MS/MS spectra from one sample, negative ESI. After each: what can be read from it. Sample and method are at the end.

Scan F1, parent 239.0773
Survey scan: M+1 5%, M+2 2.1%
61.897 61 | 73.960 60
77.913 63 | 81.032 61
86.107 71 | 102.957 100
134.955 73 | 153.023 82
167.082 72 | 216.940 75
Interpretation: Best ion formula, uncertain: C8H15O8-. This scan alone may not settle the call. Some main peaks are unassigned, so the spectrum may be mixed. Retention time: 0.3 min. CE 35.

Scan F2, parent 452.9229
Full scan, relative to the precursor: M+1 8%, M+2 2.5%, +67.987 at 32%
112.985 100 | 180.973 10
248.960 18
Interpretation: Likely inorganic or metal-containing ion. Estimated probability 0.80. Retention time: 0.6 min. CE 35.

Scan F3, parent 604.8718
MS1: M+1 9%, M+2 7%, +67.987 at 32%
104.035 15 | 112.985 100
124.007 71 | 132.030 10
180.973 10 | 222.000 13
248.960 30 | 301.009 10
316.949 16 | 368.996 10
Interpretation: No annotation. Retention time: 0.6 min. CE 35.

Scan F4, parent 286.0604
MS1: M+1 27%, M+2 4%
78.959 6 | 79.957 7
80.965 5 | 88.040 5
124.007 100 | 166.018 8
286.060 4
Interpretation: Neutral losses: C6H10O5 to 124.007. Retention time: 0.7 min. CE 35.

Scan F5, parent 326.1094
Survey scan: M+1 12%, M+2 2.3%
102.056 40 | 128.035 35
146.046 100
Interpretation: Neutral losses: C6H12O6 to 146.046. Best ion formula, uncertain: C11H20NO10-. Estimated probability 0.68. Retention time: 0.7 min. CE 35.
Structure candidates for C11H21NO10 [M-H]-, most likely first: NC(CCC(=O)OC(O)C(O)C(O)C(O)C(O)CO)C(=O)O 11% | NC(CCC(=O)O)C(=O)OC(O)C(O)C(O)C(O)C(O)CO (in silico) 5% | none of these 84%

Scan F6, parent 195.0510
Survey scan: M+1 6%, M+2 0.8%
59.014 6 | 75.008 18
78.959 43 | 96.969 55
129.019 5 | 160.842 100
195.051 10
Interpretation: Composition C6H11O7-; not identified further. This scan alone may not settle the call. Some main peaks are unassigned, so the spectrum may be mixed. Retention time: 0.7 min. CE 35.

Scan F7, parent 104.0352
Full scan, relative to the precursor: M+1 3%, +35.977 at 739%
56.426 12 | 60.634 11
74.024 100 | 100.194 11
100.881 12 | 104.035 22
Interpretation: Neutral losses: CH2O to 74.024. Likely SERINE, NC(CO)C(=O)O (C3H7NO3, [M-H]-). Class: Carboxylic acids and derivatives. This scan alone may not settle the call. Estimated probability 0.85. Retention time: 0.8 min. CE 35.
Structure candidates for C3H7NO3 [M-H]-, most likely first: SERINE, NC(CO)C(=O)O 85% | none of these 15%

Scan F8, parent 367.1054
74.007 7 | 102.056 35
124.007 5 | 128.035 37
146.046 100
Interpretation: Not annotated. The spectrum may be mixed. Retention time: 0.8 min. CE 35.

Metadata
Source: Homo sapiens
Acquired on: Thermo Fusion Tribrid Orbitrap
Sample metadata: material: colon biopsy; clinical group: ulcerative colitis; treatment: before FMT-AID; chromatography: Reversed phase; ACQUITY UPLC CSH C18 (100 x 1 mm, 1.7 um); sample source: Biopsy
Study: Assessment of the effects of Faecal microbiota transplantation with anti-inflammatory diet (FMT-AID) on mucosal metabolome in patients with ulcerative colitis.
